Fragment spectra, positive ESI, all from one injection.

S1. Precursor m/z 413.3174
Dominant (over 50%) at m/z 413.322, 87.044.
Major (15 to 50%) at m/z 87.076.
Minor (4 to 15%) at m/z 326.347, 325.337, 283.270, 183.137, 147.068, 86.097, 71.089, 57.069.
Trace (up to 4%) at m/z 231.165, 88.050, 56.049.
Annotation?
Small ions: 87.044 C4H7O2+, 86.097 C5H12N+, 57.069 C4H9+. RT = 173 s

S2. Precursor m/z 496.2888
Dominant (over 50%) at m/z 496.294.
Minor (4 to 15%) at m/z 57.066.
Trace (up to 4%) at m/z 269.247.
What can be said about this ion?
Ion formula probably C28H44NNaO3P+. This ion alone may not settle the call. RT = 178 s

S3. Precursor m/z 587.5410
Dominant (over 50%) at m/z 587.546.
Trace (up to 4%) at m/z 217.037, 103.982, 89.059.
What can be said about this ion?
The ion is C36H72N2NaO2+. This ion alone may not settle the call. RT = 200 s

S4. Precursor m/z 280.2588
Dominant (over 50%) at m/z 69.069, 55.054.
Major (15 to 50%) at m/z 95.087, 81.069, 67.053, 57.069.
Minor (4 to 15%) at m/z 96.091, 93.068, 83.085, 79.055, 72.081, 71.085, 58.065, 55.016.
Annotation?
Small ions: 79.055 C6H7+, 72.081 C4H10N+, 71.085 C5H11+, 69.069 C5H9+, 58.065 C3H8N+, 57.069 C4H9+, 55.054 C4H7+. RT = 171 s

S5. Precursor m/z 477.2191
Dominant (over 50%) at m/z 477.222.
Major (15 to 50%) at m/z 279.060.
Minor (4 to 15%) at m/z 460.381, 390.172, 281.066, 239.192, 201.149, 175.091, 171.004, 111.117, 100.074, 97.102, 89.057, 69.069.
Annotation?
The ion is C27H34NaO6+. This scan alone may not settle the call. RT = 169 s

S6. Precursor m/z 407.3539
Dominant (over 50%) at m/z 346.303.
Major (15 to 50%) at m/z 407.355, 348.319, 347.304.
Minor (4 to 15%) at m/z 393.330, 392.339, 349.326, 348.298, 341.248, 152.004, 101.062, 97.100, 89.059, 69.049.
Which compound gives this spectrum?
Small ions: 97.100 C7H13+, 89.059 C4H9O2+. RT = 185 s

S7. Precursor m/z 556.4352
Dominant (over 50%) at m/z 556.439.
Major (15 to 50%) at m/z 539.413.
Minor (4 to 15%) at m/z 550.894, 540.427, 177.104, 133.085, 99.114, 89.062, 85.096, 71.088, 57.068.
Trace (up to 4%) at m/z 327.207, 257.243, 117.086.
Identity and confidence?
Ion formula probably C28H62NO9+. RT = 155 s

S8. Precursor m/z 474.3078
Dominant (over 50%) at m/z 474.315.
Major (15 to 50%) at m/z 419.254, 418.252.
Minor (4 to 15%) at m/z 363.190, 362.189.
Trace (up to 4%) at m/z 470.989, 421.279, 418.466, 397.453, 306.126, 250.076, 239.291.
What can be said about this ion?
Ion formula probably C28H45NO3P+. Estimated probability 0.53. RT = 178 s.
Annotated peaks: 474.315 = precursor; 418.252 = C24H37NO3P+; 362.189 = C20H29NO3P+; 306.126 = C16H21NO3P+
Chance of each structure for C28H44NO3P [M+H]+: CC(C)(C)c1ccc(OP(N)(=O)Oc2ccc(C(C)(C)C)cc2C(C)(C)C)c(C(C)(C)C)c1 (in silico) (0.13); not listed (0.87)

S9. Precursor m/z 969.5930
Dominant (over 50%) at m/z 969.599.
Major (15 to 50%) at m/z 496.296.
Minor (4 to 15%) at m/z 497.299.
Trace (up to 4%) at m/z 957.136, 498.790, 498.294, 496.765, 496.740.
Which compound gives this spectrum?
Ion formula probably C56H88N2NaO6P2+. This ion alone may not settle the call. Estimated probability 0.77. RT = 178 s

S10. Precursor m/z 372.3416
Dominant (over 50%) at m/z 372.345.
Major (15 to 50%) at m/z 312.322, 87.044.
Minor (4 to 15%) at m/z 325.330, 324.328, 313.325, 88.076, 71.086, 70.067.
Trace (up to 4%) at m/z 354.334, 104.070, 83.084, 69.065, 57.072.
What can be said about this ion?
Ion formula probably C22H46NO3+. Estimated probability 0.77. RT = 162 s.
Annotated peaks: 372.345 = precursor; 354.334 = C22H44NO2+; 324.328 = C21H42NO+; 312.322 = C20H42NO+; 104.070 = C4H10NO2+; 88.076 = C4H10NO+; 87.044 = C4H7O2+; 83.084 = C6H11+; 71.086 = C5H11+

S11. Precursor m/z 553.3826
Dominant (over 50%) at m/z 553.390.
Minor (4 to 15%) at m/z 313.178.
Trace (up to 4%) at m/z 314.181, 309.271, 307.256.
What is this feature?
[M+Na]+ of C33H54O5; a weak lead is vitamin e succinate, Cc1c(C)c2c(c(C)c1OC(=O)CCC(=O)O)CCC(C)(CCCC(C)CCCC(C)CCCC(C)C)O2 or something close to it. Estimated probability 0.68. RT = 210 s.
Chance of each structure for C33H54O5 [M+Na]+: vitamin e succinate, Cc1c(C)c2c(c(C)c1OC(=O)CCC(=O)O)CCC(C)(CCCC(C)CCCC(C)CCCC(C)C)O2 (0.68); not listed (0.32)

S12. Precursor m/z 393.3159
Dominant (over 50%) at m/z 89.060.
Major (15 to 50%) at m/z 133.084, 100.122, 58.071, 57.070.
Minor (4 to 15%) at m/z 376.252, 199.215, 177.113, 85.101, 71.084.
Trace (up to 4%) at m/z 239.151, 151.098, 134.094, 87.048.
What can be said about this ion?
Likely formula C21H44O6 ([M+H]+, ion C21H45O6+). This scan alone may not settle the call. Estimated probability 0.87. RT = 151 s.
Annotated peaks: 85.101 = C6H13+; 71.084 = C5H11+; 57.070 = C4H9+
Chance of each structure for C21H44O6 [M+H]+: 2-[2-[2-[2-(2-undecoxyethoxy)ethoxy]ethoxy]ethoxy]ethanol, CCCCCCCCCCCOCCOCCOCCOCCOCCO (0.44); CCCCCCCCCCOCCOCCOCCOCCOCCOC (0.04); CCCCCCC(C)CCCOCCOCCOCCOCCOCCO (0.03); not listed (0.49)

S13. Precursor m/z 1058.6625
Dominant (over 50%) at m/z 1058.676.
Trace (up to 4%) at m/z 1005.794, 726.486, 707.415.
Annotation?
[M+Na]+ of C53H93N7O13; a weak lead is Surfactin C, CC(C)CCCCCCCCCC1CC(O)=NC(CCC(=O)O)C(O)=NC(CC(C)C)C(O)=NC(CC(C)C)C(O)=NC(C(C)C)C(O)=NC(CC(=O)O)C(O)=NC(CC(C)C)C(O)=NC(CC(C)C)C(=O)O1 or something close to it. This scan alone may not settle the call. Estimated probability 0.53. RT = 170 s.
Chance of each structure for C53H93N7O13 [M+Na]+: Surfactin C, CC(C)CCCCCCCCCC1CC(O)=NC(CCC(=O)O)C(O)=NC(CC(C)C)C(O)=NC(CC(C)C)C(O)=NC(C(C)C)C(O)=NC(CC(=O)O)C(O)=NC(CC(C)C)C(O)=NC(CC(C)C)C(=O)O1 (0.53); Pumilacidin B, CC(C)CCCCCCCCCC1CC(=O)NC(CCC(=O)O)C(=O)NC(CC(C)C)C(=O)NC(CC(C)C)C(=O)NC(CC(C)C)C(=O)NC(CC(=O)O)C(=O)NC(CC(C)C)C(=O)NC(C(C)C)C(=O)O1 (0.07); CCCCCCCCCCCCC1CC(=O)NC(CCC(=O)O)C(=O)NC(CC(C)C)C(=O)NC(CC(C)C)C(=O)NC(C(C)C)C(=O)NC(CC(=O)O)C(=O)NC(CC(C)C)C(=O)NC(CC(C)C)C(=O)O1 (0.03); CCC(C)CCCCCCCCC1CC(O)=NC(CCC(=O)O)C(O)=NC(CC(C)C)C(O)=NC(CC(C)C)C(O)=NC(C(C)C)C(O)=NC(CC(=O)O)C(O)=NC(CC(C)C)C(O)=NC(CC(C)C)C(=O)O1 (0.03); not listed (0.34)

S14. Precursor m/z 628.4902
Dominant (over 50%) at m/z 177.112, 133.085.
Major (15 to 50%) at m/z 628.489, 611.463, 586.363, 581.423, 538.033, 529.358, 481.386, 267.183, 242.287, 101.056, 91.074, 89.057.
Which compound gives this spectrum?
Losses from the precursor: NH3 to 611.463. Small ions: 91.074 C4H11O2+. RT = 167 s

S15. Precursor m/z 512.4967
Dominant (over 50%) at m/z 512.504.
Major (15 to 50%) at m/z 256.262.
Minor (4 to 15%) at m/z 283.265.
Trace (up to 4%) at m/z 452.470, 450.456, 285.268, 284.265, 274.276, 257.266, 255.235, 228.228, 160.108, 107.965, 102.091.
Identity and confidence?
Ion formula probably C32H66NO3+. This scan alone may not settle the call. Estimated probability 0.79. RT = 194 s.
Annotated peaks: 512.504 = precursor; 274.276 = C16H36NO2+; 256.262 = C16H34NO+; 102.091 = C5H12NO+

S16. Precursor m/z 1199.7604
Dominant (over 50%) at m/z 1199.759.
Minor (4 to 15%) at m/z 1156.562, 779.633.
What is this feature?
Ion formula probably C73H108NaO12+. This scan alone may not settle the call. RT = 206 s

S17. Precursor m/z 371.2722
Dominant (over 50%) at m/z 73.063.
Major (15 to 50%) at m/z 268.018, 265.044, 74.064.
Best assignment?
The ion is C19H40NaO5+. This ion alone may not settle the call. RT = 152 s

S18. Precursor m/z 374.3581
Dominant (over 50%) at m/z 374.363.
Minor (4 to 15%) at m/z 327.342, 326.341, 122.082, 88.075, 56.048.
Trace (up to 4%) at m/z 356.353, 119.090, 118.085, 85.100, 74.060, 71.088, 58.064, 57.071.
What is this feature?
[M+H]+ of C22H47NO3; a weak lead is N,N-bis(2-hydroxyethyl)octadecan-1-amine oxide, CCCCCCCCCCCCCCCCCC[N+]([O-])(CCO)CCO or something close to it. Estimated probability 0.59. RT = 174 s.
Annotated peaks: 374.363 = precursor; 356.353 = C22H46NO2+; 326.341 = C21H44NO+; 122.082 = C4H12NO3+; 118.085 = C5H12NO2+; 88.075 = C4H10NO+; 85.100 = C6H13+; 74.060 = C3H8NO+; 58.064 = C3H8N+; 57.071 = C4H9+; 56.048 = C3H6N+
Chance of each structure for C22H47NO3 [M+H]+: N,N-bis(2-hydroxyethyl)octadecan-1-amine oxide, CCCCCCCCCCCCCCCCCC[N+]([O-])(CCO)CCO (0.59); not listed (0.41)

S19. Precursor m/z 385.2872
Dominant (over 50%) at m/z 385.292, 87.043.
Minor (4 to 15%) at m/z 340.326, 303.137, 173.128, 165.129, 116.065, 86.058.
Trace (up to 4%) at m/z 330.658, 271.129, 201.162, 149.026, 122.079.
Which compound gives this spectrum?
[M+Na]+ of C20H42O5; a weak lead is 3,6,9,12-Tetraoxatetracosan-1-ol, CCCCCCCCCCCCOCCOCCOCCOCCO or something close to it. This ion alone may not settle the call. Estimated probability 0.54. RT = 160 s.
Annotated peaks: 385.292 = precursor; 87.043 = C4H7O2+

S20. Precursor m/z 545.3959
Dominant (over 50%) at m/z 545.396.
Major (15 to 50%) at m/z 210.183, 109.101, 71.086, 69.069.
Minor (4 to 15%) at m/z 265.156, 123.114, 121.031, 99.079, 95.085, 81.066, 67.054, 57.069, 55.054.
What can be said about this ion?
Small ions: 71.086 C5H11+, 69.069 C5H9+, 57.069 C4H9+, 55.054 C4H7+. RT = 169 s

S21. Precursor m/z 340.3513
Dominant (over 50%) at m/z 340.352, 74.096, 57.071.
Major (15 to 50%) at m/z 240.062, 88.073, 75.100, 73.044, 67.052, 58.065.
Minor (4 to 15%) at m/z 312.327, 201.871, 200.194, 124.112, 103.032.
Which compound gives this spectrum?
Small ions: 124.112 C8H14N+, 74.096 C4H12N+, 58.065 C3H8N+, 57.071 C4H9+. RT = 204 s

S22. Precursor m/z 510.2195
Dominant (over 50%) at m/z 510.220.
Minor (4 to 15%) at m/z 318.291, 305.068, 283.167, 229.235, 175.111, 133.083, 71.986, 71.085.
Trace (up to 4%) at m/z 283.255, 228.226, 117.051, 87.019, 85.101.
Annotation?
Small ions: 85.101 C6H13+, 71.085 C5H11+. RT = 167 s

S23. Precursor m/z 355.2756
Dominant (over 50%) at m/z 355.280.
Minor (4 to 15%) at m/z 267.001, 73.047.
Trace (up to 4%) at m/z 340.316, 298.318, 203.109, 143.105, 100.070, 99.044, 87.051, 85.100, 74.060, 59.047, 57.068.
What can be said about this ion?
Likely siloxane background ion. This scan alone may not settle the call. Estimated probability 0.93. RT = 164 s

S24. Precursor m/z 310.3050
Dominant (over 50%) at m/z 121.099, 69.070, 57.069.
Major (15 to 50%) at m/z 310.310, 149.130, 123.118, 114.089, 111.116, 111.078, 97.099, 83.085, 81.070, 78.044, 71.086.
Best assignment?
Small ions: 83.085 C6H11+, 81.070 C6H9+, 71.086 C5H11+, 69.070 C5H9+, 57.069 C4H9+. RT = 202 s

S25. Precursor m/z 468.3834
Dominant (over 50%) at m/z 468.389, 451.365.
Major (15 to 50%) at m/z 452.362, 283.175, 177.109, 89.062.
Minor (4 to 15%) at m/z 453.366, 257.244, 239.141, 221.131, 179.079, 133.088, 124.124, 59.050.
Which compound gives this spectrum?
Likely formula C24H50O7 ([M+NH4]+, ion C24H54NO7+). Likely class: Organooxygen compounds. Estimated probability 0.89. RT = 157 s.
Annotated peaks: 468.389 = precursor; 451.365 = C24H51O7+; 283.175 = C12H27O7+; 257.244 = C16H33O2+; 59.050 = C3H7O+
Chance of each structure for C24H50O7 [M+NH4]+: Hexaethylene glycol monododecyl ether, CCCCCCCCCCCCOCCOCCOCCOCCOCCOCCO (0.48); not listed (0.52)

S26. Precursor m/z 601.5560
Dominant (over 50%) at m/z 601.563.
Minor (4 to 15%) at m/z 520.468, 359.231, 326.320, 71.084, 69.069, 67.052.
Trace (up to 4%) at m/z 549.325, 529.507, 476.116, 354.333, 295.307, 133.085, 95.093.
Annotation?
Ion formula probably C37H74N2NaO2+. This ion alone may not settle the call. RT = 208 s

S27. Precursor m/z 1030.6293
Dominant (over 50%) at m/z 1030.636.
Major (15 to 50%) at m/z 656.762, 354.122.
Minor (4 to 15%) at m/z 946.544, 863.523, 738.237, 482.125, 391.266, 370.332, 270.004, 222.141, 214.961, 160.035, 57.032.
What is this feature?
Ion formula probably C51H89N7NaO13+. This scan alone may not settle the call. Estimated probability 0.72. RT = 169 s.
Annotated peaks: 1030.636 = precursor; 946.544 = C45H77N7NaO13+; 370.332 = C22H44NO3+; 222.141 = C7H17N7Na+

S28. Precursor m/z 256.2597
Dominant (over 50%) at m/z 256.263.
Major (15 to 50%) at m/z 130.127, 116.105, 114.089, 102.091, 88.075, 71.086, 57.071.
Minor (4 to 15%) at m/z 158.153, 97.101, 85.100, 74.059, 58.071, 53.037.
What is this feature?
[M+H]+ of C16H33NO; a weak lead is Palmitamide, CCCCCCCCCCCCCCCC(N)=O or something close to it. Estimated probability 0.61. RT = 179 s.
Annotated peaks: 256.263 = precursor; 158.153 = C9H20NO+; 116.105 = C6H14NO+; 102.091 = C5H12NO+; 97.101 = C7H13+; 88.075 = C4H10NO+; 85.100 = C6H13+; 74.059 = C3H8NO+; 71.086 = C5H11+; 57.071 = C4H9+; 53.037 = C4H5+
Chance of each structure for C16H33NO [M+H]+: Palmitamide, CCCCCCCCCCCCCCCC(N)=O (0.23); not listed (0.77)

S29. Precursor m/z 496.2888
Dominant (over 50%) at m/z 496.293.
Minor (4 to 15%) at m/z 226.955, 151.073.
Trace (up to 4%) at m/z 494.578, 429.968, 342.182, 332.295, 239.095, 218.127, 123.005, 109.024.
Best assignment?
Ion formula probably C28H44NNaO3P+. This ion alone may not settle the call. RT = 183 s

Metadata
Organism: Antarctic bacteria
Acquired on: Agilent QTOF
Preparation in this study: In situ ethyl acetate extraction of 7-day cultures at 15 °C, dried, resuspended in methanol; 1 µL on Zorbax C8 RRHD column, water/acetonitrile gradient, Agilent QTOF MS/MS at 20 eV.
Medium: ISP4
Treatment: untreated control
Study: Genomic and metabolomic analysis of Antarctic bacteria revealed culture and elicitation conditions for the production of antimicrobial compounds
Keywords: Metabolome, Antarctic, Bacteria
